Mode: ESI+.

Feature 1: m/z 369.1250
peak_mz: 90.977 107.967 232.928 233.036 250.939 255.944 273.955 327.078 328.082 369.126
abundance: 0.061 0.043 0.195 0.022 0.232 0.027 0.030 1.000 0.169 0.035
label: - - - - - - - [C18H16O4P+] - [precursor]
ID: Likely 2-Isopropylphenyl diphenyl phosphate, CC(C)c1ccccc1OP(=O)(Oc1ccccc1)Oc1ccccc1 or a close isomer (C21H21O4P, [M+H]+). Retention time: 0.1 min.
Structure candidates for C21H21O4P [M+H]+, most likely first: 2-Isopropylphenyl diphenyl phosphate, CC(C)c1ccccc1OP(=O)(Oc1ccccc1)Oc1ccccc1: 26% | diphenyl (4-propan-2-ylphenyl) phosphate, CC(C)c1ccc(OP(=O)(Oc2ccccc2)Oc2ccccc2)cc1: 9% | something else: 65%

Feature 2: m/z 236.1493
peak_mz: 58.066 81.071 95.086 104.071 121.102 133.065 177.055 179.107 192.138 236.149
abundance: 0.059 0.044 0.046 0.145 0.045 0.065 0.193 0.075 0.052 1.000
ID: Small ions: 104.071 C4H10NO2+, 95.086 C7H11+, 81.071 C6H9+, 58.066 C3H8N+. No formula scored well. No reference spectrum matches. Retention time: 0.2 min.

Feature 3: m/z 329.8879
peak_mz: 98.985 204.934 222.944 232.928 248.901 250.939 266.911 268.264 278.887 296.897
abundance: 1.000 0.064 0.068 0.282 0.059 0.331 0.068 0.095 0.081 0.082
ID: Likely inorganic or metal-containing ion. Retention time: 0.2 min.

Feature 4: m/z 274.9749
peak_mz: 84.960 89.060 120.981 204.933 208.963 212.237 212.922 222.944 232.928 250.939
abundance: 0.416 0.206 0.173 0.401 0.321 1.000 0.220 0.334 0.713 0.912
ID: Likely inorganic or metal-containing ion. Retention time: 0.2 min.

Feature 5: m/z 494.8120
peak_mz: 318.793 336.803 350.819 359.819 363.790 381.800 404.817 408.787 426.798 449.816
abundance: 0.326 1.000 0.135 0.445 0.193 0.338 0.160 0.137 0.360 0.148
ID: Likely inorganic or metal-containing ion. Retention time: 0.3 min.

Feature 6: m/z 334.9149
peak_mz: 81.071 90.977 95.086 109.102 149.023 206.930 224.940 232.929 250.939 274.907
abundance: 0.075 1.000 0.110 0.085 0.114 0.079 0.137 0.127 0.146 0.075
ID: Small ions: 109.102 C8H13+, 95.086 C7H11+, 81.071 C6H9+. No formula scored well. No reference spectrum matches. Retention time: 0.4 min.

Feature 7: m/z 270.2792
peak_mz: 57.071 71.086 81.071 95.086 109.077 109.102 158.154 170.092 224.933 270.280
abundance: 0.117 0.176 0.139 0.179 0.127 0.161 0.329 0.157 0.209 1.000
label: [C4H9+] [C5H11+] [C6H9+] [C7H11+] - [C8H13+] [C9H20NO+] - - [precursor]
ID: Ion formula probably C17H36NO+. Retention time: 0.7 min.

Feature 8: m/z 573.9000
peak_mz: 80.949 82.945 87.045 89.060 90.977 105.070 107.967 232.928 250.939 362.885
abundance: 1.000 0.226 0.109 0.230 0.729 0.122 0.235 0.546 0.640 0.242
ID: Likely inorganic or metal-containing ion. Retention time: 0.8 min.

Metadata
Organism or sample type: Mus musculus
MS platform: Q Exactive Plus
Study design: Neuro-2a cells were exposed to the neonicotinoids imidacloprid and acetamiprid at two doses, alongside untreated controls. Non-targeted lipidomics and metabolomics were used to assess changes in cellular profiles.
Material: cells
Treatment: imidacloprid
Strain: Neuro-2a
Data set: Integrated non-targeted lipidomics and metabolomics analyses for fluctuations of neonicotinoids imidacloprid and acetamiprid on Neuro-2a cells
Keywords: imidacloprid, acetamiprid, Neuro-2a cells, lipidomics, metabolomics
